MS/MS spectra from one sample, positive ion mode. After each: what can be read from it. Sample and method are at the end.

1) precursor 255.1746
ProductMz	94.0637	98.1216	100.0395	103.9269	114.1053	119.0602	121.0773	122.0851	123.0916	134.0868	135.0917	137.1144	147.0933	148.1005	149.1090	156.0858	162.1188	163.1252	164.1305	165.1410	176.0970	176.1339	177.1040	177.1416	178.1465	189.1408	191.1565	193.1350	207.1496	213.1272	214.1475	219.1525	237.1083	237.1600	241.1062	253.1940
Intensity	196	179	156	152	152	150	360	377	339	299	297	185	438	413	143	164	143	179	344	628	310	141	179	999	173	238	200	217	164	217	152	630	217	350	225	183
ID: Precursor loses 2 H2O to 219.1525, C3H6 to 213.1272. No confident formula. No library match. RT 4.9 min.

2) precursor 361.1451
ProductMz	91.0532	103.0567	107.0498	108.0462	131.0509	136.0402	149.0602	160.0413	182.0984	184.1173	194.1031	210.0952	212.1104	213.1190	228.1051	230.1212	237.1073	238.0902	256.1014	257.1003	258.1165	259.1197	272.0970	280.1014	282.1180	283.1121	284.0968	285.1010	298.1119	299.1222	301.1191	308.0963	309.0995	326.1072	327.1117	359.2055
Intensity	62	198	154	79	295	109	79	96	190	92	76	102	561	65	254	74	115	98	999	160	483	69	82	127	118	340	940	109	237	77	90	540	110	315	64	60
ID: Precursor loses H2O + NH3 to 326.1072. By mass alone: 107.0498 C7H7O+. No confident formula. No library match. RT 4.9 min.

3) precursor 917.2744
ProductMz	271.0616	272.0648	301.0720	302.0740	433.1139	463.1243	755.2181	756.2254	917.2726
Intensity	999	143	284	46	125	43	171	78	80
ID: Likely formula C43H49O22 ([M]+, ion C43H49O22+). Class: Flavonoids. Confidence 0.86. RT 5.0 min.
Ranked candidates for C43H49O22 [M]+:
  Pelargonidin 3-(4'''-feruloylrutinoside)-5-glucoside, COc1cc(C=CC(=O)OC2C(C)OC(OCC3OC(Oc4cc5c(OC6OC(CO)C(O)C(O)C6O)cc(O)cc5[o+]c4-c4ccc(O)cc4)C(O)C(O)C3O)C(O)C2O)ccc1O 0.27
  not listed 0.73
Annotated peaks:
  917.2726 C43H49O22+ precursor
  755.2181 C37H39O17+
  463.1243 C22H23O11+
  433.1139 C21H21O10+
  301.0720 C16H13O6+
  271.0616 C15H11O5+

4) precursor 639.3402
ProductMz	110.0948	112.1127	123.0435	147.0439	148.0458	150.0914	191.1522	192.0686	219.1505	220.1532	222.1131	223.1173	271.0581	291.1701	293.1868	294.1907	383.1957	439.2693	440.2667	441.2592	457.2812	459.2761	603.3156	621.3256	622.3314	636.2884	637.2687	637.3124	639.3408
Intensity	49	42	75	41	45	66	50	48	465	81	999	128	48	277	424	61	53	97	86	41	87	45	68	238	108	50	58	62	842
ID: Ion formula probably C34H47N4O8+. Confidence 0.56. RT 5.0 min.
Annotated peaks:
  639.3408 C34H47N4O8+ precursor
  621.3256 C34H45N4O7+ (H2O lost)
  603.3156 C34H43N4O6+ (2 H2O lost)
  459.2761 C28H35N4O2+
  441.2592 C22H37N2O7+
  383.1957 C22H27N2O4+
  293.1868 C16H25N2O3+
  291.1701 C16H23N2O3+
  222.1131 C12H16NO3+
  219.1505 C13H19N2O+
  150.0914 C9H12NO+
  147.0439 C9H7O2+
  123.0435 C7H7O2+
  112.1127 C7H14N+

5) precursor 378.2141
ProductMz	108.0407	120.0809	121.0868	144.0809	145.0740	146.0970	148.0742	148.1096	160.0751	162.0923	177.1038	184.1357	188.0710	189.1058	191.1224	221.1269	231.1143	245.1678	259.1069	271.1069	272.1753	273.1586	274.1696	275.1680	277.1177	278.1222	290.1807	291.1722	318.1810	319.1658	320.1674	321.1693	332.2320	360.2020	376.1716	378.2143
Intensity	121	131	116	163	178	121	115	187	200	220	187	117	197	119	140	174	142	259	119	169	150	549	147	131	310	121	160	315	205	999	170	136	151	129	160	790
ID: Likely formula C18H27N5O4 ([M+H]+, ion C18H28N5O4+). A better scan would help confirm this. Confidence 0.73. RT 5.0 min.
Annotated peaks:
  378.2143 C18H28N5O4+ precursor
  360.2020 C18H26N5O3+ (H2O lost)
  319.1658 C17H23N2O4+ (CH5N3 lost)
  318.1810 C17H24N3O3+ (CH4N2O lost)
  291.1722 C16H23N2O3+ (C2H5N3O lost)
  290.1807 C11H24N5O4+ (C7H4 lost)
  277.1177 C14H17N2O4+
  273.1586 C16H21N2O2+
  272.1753 C16H22N3O+
  271.1069 C15H15N2O3+
  259.1069 C14H15N2O3+
  231.1143 C13H15N2O2+
  188.0710 C11H10NO2+
  162.0923 C10H12NO+
  160.0751 C10H10NO+
  148.0742 C7H8N4+•
  146.0970 C10H12N+
  144.0809 C10H10N+
  121.0868 C5H13O3+
  120.0809 C8H10N+

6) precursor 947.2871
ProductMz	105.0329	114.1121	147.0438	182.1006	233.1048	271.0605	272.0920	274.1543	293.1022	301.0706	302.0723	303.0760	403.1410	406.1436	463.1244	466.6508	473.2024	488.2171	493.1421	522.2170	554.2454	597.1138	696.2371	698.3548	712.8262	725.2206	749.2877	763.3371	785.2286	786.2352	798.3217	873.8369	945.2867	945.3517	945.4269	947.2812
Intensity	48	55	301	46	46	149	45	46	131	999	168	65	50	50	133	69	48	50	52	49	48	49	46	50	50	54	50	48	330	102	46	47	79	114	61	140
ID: Likely formula C44H51O23 ([M]+, ion C44H51O23+). Confidence 0.74. RT 5.0 min.
Annotated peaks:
  947.2812 C44H51O23+ precursor
  786.2352 C38H42O18+•
  785.2286 C38H41O18+
  597.1138 C18H29O22+
  473.2024 C22H33O11+
  463.1244 C22H23O11+
  403.1410 C21H23O8+
  301.0706 C16H13O6+
  293.1022 C15H17O6+
  271.0605 C15H11O5+
  147.0438 C9H7O2+
  105.0329 C7H5O+

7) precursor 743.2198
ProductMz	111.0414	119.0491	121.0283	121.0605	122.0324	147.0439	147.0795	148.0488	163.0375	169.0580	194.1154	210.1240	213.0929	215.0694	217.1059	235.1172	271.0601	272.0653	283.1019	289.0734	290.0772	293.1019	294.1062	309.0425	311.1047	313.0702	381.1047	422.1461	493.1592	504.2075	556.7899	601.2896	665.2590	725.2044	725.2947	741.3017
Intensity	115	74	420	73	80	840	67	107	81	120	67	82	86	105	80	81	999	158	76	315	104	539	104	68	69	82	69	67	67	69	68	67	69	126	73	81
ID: Likely formula C36H38O17 ([M+H]+, ion C36H39O17+). Confidence 0.82. RT 5.0 min.
Annotated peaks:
  725.2044 C36H37O16+ (H2O lost)
  381.1047 C14H21O12+
  313.0702 C17H13O6+
  311.1047 C22H15O2+
  293.1019 C15H17O6+
  283.1019 C10H19O9+
  271.0601 C15H11O5+
  235.1172 C10H19O6+
  217.1059 C10H17O5+
  215.0694 C13H11O3+
  147.0795 C10H11O+
  147.0439 C9H7O2+
  121.0283 C7H5O2+
  119.0491 C8H7O+

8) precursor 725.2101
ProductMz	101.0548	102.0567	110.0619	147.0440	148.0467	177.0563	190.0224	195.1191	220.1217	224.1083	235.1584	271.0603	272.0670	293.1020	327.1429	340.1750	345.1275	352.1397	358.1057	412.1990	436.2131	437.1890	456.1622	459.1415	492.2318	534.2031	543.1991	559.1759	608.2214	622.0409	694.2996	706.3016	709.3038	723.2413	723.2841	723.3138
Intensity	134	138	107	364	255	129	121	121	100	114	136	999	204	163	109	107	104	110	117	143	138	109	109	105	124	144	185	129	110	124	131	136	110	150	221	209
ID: Ion formula probably C36H37O16+. Confidence 0.57. RT 5.0 min.
Annotated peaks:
  608.2214 C33H36O11+•
  559.1759 C35H27O7+
  543.1991 C32H31O8+
  534.2031 C34H30O6+•
  459.1415 C27H23O7+
  456.1622 C21H28O11+•
  358.1057 C19H18O7+•
  345.1275 C26H17O+
  327.1429 C16H23O7+
  293.1020 C15H17O6+
  272.0670 C15H12O5+•
  271.0603 C15H11O5+
  147.0440 C9H7O2+

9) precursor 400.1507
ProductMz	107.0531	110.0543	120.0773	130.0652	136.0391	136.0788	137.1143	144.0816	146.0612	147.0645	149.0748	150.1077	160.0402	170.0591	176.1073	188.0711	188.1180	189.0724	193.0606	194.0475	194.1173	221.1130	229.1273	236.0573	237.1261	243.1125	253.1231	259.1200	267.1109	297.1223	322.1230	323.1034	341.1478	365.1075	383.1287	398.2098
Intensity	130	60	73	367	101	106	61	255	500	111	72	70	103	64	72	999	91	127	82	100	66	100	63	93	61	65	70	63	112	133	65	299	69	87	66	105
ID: Likely formula C20H21N3O6 ([M+H]+, ion C20H22N3O6+). Confidence 0.88. RT 5.1 min.
Annotated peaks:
  341.1478 C19H21N2O4+ (CHNO2 lost)
  323.1034 C18H15N2O4+ (C2H7NO2 lost)
  297.1223 C17H17N2O3+
  267.1109 C16H15N2O2+
  253.1231 C17H17O2+
  243.1125 C14H15N2O2+
  237.1261 C17H17O+
  194.1173 C11H16NO2+
  193.0606 C9H9N2O3+
  188.1180 C11H14N3+
  188.0711 C11H10NO2+
  176.1073 C11H14NO+
  170.0591 C11H8NO+
  160.0402 C9H6NO2+
  144.0816 C10H10N+
  136.0391 C7H6NO2+
  130.0652 C9H8N+
  120.0773 C3H10N3O2+

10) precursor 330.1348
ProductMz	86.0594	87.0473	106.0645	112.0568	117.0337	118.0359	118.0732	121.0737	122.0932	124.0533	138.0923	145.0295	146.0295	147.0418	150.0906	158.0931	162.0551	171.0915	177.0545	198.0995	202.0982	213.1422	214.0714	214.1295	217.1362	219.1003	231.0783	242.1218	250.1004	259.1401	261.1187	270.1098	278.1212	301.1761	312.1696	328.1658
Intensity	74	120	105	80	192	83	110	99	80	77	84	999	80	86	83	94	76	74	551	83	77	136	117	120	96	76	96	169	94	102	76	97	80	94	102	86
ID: Tentatively N-trans-Feruloyloctopamine, COc1cc(C=CC(=O)NCC(O)c2ccc(O)cc2)ccc1O or a related isomer (C18H19NO5, [M+H]+). Class: Cinnamic acids and derivatives. Confidence 0.57. RT 5.1 min.
Ranked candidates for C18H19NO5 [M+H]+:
  N-trans-Feruloyloctopamine, COc1cc(C=CC(=O)NCC(O)c2ccc(O)cc2)ccc1O 0.40
  COc1cc(C=CC(=O)NCc2ccc(O)c(OC)c2)ccc1O 0.04
  not listed 0.56
Annotated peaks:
  219.1003 C13H15O3+
  214.0714 C9H12NO5+
  177.0545 C10H9O3+
  162.0551 C9H8NO2+
  150.0906 C9H12NO+
  145.0295 C9H5O2+
  138.0923 C8H12NO+
  117.0337 C8H5O+
  106.0645 C7H8N+
  86.0594 C4H8NO+

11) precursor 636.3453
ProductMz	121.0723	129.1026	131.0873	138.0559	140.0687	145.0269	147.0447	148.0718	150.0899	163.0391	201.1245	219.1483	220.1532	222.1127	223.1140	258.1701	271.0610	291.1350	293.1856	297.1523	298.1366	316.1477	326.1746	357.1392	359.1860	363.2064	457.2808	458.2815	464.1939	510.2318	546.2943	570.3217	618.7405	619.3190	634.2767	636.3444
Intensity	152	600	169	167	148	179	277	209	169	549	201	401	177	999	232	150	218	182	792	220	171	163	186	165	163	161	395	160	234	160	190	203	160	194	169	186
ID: Precursor loses NH3 to 619.3190. By mass alone: 138.0559 C7H8NO2+. No confident formula. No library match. RT 5.1 min.

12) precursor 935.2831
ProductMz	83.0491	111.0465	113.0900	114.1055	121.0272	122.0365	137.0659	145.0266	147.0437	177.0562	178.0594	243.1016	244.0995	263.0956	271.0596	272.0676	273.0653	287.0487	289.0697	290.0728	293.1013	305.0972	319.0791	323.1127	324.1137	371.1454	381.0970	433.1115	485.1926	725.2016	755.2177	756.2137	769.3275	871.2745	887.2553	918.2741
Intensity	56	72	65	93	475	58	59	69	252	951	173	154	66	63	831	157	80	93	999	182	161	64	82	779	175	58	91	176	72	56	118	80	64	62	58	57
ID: Likely formula C43H50O23 ([M+H]+, ion C43H51O23+). Confidence 0.87. RT 5.1 min.
Ranked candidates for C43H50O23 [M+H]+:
  COc1cc(C=CC(=O)OC2C(C)OC(OCC3OC(OC4=C(c5ccc(O)c(O)c5)OC5=CC(O)C=C(OC6OC(CO)C(O)C(O)C6O)C5=C4)C(O)C(O)C3O)C(O)C2O)ccc1O (in silico) 0.16
  not listed 0.84
Annotated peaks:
  887.2553 C42H47O21+ (CH4O2 lost)
  755.2177 C37H39O17+
  725.2016 C36H37O16+
  433.1115 C21H21O10+
  381.0970 C21H17O7+
  371.1454 C28H19O+
  323.1127 C16H19O7+
  319.0791 C16H15O7+
  305.0972 C23H13O+
  293.1013 C15H17O6+
  289.0697 C15H13O6+
  272.0676 C15H12O5+•
  271.0596 C15H11O5+
  243.1016 C15H15O3+
  147.0437 C9H7O2+
  121.0272 C7H5O2+
  83.0491 C5H7O+

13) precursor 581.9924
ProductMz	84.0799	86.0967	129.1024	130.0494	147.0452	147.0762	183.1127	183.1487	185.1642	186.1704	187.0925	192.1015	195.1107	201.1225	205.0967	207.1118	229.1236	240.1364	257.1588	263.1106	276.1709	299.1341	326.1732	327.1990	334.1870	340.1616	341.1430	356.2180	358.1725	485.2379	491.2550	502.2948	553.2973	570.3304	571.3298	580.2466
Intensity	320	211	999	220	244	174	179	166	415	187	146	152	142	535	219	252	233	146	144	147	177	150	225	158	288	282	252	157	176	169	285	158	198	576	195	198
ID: By mass alone: 130.0494 C5H8NO3+, 86.0967 C5H12N+, 84.0799 C5H10N+. No confident formula. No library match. RT 5.1 min.

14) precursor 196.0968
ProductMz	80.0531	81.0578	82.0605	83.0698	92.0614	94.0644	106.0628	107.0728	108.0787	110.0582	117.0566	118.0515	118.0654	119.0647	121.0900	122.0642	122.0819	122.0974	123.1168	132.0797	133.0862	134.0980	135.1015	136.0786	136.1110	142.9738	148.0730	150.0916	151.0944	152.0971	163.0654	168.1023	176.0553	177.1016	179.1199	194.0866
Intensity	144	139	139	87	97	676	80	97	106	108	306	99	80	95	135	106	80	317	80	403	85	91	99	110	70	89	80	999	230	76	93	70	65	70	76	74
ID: Likely formula C10H13NO3 ([M+H]+, ion C10H14NO3+). Confidence 0.79. RT 5.2 min.
Annotated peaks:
  168.1023 C9H14NO2+ (CO lost)
  150.0916 C9H12NO+ (CH2O2 lost)
  132.0797 C9H10N+ (CH2O2 + H2O lost)
  122.0974 C8H12N+ (C2H2O3 lost)
  118.0654 C8H8N+ (C2H6O3 lost)
  117.0566 C8H7N+•
  94.0644 C6H8N+

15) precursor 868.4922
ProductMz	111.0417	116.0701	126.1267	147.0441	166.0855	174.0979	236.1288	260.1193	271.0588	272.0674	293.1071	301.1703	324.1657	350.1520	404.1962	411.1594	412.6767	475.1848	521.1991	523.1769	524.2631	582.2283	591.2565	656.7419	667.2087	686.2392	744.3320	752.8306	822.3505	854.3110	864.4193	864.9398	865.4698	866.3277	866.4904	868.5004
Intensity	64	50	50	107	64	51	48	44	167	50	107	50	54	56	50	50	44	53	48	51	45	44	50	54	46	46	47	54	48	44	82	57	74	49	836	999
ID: By mass alone: 126.1267 C8H16N+, 116.0701 C5H10NO2+. No confident formula. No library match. RT 5.2 min.

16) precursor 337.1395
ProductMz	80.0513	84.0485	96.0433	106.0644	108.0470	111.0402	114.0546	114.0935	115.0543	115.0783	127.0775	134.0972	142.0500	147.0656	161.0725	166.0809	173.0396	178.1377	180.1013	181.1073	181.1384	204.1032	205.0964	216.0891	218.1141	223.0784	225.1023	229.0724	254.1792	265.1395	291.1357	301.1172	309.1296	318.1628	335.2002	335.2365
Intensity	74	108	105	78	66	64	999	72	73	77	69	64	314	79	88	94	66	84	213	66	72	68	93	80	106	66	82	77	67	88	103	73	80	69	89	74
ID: Ion formula probably C16H21N2O6+. Confidence 0.54. RT 5.3 min.
Ranked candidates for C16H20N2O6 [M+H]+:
  O=C(Oc1ccccc1OC(=O)N1CCOCC1)N1CCOCC1 0.07
  COc1ccc(OC)c(N(CN2C(=O)CCC2C(=O)O)C(C)=O)c1 0.05
  O=C(Oc1cccc(OC(=O)N2CCOCC2)c1)N1CCOCC1 0.04
  not listed 0.84
Annotated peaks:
  301.1172 C16H17N2O4+ (2 H2O lost)
  291.1357 C15H19N2O4+ (CH2O2 lost)
  225.1023 C14H13N2O+
  205.0964 C11H13N2O2+
  204.1032 C12H14NO2+
  180.1013 C10H14NO2+
  147.0656 C6H11O4+
  142.0500 C6H8NO3+
  134.0972 C9H12N+
  115.0543 C9H7+
  114.0546 C5H8NO2+
  106.0644 C7H8N+
  96.0433 C5H6NO+

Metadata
Source: Solanum tuberosum
Instrument: maXis Impact
Run details: treatment: Chips; strain: All Red; flesh color: Red; method: C18 reversed-phase, positive polarity, maXis Impact; material: potato tuber
Title: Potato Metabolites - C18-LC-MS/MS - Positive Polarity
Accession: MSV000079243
